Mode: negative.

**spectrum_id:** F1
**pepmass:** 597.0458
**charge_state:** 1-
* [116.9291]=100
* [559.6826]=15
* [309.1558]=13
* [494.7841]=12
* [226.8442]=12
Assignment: Reads as inorganic or metal-containing ion. tR 5.4 min. CE 30.

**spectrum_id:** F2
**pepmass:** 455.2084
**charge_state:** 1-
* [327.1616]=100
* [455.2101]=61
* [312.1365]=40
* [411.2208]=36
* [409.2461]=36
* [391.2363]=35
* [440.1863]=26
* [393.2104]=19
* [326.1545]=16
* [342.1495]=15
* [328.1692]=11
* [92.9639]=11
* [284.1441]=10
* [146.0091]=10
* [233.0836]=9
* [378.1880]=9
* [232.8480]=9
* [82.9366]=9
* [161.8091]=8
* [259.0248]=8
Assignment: Best ion formula, uncertain: C26H31O7-. tR 5.4 min. CE 30.
Peaks:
- 455.2101 = precursor
- 440.1863 = C25H28O7-•
- 342.1495 = C20H22O5-•
- 328.1692 = C20H24O4-•
- 327.1616 = C20H23O4-
- 326.1545 = C20H22O4-•
- 312.1365 = C19H20O4-•
- 259.0248 = C13H7O6-
- 233.0836 = C13H13O4-

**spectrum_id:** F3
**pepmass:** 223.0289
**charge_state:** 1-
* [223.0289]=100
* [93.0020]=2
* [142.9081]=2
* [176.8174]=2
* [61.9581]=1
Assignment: Reads as inorganic or metal-containing ion. tR 5.5 min. CE 30.

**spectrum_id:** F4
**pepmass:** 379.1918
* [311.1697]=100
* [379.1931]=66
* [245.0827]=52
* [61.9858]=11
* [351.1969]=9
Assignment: Best ion formula, uncertain: C24H27O4-. tR 5.5 min. CE 30.

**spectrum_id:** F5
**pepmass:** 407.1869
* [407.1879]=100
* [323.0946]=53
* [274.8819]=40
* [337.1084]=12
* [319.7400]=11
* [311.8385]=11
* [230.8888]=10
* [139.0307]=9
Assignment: Best ion formula, uncertain: C25H27O5-. This scan alone may not settle the call. tR 5.6 min. CE 30.

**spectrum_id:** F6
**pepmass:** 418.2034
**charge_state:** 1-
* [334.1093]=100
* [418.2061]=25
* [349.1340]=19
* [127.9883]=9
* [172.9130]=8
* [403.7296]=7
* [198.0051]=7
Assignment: Best ion formula, uncertain: C26H28NO4-. tR 5.6 min. CE 30.
Peaks:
- 418.2061 = precursor
- 349.1340 = C21H19NO4-•
- 334.1093 = C20H16NO4-

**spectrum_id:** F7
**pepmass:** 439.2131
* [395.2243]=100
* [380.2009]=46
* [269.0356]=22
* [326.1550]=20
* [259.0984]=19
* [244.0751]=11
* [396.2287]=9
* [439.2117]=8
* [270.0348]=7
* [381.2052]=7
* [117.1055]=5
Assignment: Best ion formula, uncertain: C26H31O6-. The spectrum may be mixed. tR 5.6 min. CE 30.
Peaks:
- 439.2117 = precursor
- 395.2243 = C25H31O4-
- 380.2009 = C24H28O4-•
- 259.0984 = C15H15O4-
- 244.0751 = C14H12O4-•

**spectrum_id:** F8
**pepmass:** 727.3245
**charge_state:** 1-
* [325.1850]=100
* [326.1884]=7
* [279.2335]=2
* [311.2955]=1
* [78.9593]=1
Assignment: Formula candidates: C32H57O14P2-, score 0.52. If right, neutral C32H58O14P2, [M-H]-. tR 5.7 min. CE 30.

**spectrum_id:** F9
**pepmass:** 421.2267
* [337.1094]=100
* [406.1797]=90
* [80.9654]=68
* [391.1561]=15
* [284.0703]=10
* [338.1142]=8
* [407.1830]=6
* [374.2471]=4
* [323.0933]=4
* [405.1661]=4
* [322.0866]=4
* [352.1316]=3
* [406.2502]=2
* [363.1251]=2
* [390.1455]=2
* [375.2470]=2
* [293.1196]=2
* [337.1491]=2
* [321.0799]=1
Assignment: Best ion formula, uncertain: C20H37O7S-. The spectrum may be mixed. tR 5.8 min. CE 30.

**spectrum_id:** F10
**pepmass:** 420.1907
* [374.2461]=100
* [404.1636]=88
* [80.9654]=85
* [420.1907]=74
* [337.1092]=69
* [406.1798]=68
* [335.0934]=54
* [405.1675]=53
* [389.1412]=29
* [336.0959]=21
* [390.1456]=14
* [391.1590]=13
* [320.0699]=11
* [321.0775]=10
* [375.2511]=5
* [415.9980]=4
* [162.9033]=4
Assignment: C26H27O5-; most likely C26H28O5 as [M-H]-. No structure assigned. The selected precursor is its M+1 isotope peak. The spectrum may be mixed. tR 5.8 min. CE 30.

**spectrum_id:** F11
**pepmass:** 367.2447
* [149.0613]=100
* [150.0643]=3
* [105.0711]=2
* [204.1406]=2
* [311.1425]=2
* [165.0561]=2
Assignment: Formula candidates: C16H35N2O7-, score 0.08. The spectrum may be mixed. tR 6.0 min. CE 30.

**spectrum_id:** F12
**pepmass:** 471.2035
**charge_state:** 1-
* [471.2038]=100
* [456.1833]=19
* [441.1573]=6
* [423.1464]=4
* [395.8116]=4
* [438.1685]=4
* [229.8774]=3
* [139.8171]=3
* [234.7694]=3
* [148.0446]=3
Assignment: Best ion formula, uncertain: C26H31O8-. tR 6.0 min. CE 30.

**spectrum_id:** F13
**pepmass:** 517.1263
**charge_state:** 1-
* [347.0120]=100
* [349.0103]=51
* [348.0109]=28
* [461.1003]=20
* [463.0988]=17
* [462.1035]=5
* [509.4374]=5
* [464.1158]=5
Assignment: Not annotated. tR 6.0 min. CE 30.

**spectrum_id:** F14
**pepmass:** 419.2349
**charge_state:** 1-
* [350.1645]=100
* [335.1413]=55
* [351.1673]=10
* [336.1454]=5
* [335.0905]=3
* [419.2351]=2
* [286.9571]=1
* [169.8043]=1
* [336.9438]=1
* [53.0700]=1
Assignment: Best ion formula, uncertain: C26H31N2O3-. tR 6.0 min. CE 30.
Peaks:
- 419.2351 = precursor
- 350.1645 = C21H22N2O3-•
- 335.1413 = C20H19N2O3-

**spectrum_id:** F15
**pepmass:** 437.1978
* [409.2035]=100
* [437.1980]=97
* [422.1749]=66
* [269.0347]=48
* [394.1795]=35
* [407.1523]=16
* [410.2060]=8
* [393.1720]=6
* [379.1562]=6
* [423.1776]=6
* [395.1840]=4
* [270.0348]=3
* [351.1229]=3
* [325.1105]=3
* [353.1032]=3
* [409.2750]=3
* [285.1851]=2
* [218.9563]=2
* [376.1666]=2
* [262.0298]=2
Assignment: Best ion formula, uncertain: C26H29O6-. The spectrum may be mixed. tR 6.0 min. CE 30.
Peaks:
- 437.1980 = precursor
- 422.1749 = C25H26O6-•
- 409.2035 = C25H29O5-
- 407.1523 = C24H23O6-
- 394.1795 = C24H26O5-•
- 393.1720 = C24H25O5-
- 379.1562 = C23H23O5-

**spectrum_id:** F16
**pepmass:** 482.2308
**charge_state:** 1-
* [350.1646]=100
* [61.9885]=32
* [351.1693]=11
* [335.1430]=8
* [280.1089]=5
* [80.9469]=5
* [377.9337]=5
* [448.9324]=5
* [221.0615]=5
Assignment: Formula candidates: C26H32N3O6-, score 0.73. Assuming C26H32N3O6-: fragment formulas: 280.1089 C16H14N3O2-, 221.0615 C15H9O2-. tR 6.0 min. CE 30.

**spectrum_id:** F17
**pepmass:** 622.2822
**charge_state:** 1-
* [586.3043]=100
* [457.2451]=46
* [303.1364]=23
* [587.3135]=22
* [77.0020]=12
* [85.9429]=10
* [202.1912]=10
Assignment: C33H41ClN5O5-; most likely C33H41N5O5 as [M+Cl]-. No structure assigned. Class: Carboxylic acids and derivatives. This ion alone may not settle the call. tR 6.1 min. CE 30.
Peaks:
- 587.3135 = C33H41N5O5-•
- 586.3043 = C33H40N5O5-
- 457.2451 = C24H33N4O5-

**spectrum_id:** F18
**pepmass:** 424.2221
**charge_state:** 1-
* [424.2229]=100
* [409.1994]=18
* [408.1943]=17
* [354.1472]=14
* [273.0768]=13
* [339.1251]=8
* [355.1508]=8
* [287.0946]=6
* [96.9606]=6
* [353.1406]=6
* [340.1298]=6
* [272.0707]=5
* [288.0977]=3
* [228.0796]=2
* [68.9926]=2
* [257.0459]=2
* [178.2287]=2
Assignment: C26H31O5-; most likely C26H32O5 as [M-H]-. No structure assigned. The selected precursor is its M+1 isotope peak. tR 6.1 min. CE 30.

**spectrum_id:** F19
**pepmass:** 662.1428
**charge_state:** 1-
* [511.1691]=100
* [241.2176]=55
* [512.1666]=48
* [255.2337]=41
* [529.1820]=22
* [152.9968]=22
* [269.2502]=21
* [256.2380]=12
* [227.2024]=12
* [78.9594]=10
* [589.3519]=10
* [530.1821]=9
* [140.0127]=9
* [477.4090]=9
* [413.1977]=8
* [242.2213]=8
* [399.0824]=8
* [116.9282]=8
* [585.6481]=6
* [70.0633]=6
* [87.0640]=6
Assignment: Formula candidates: C26H34NO15P2-, score 0.66. If right, neutral C26H35NO15P2, [M-H]-. Assuming C26H34NO15P2-: peaks explained: 530.1821 C23H33NO11P-, 413.1977 C24H29O6-, 399.0824 C10H25O12P2-, 227.2024 C14H27O2-, 152.9968 C3H6O5P-, 140.0127 C2H7NO4P-, 78.9594 O3P-. tR 6.2 min. CE 30.

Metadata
Organism or sample type: Chryseobacterium timonianum
Mass spectrometer: Thermo Orbitrap Exploris 120
Method: negative ion mode
Material: sterilized milk culture
Treatment: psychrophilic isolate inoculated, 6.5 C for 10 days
Group: psychrophile
Strain: isolate C5
Sample: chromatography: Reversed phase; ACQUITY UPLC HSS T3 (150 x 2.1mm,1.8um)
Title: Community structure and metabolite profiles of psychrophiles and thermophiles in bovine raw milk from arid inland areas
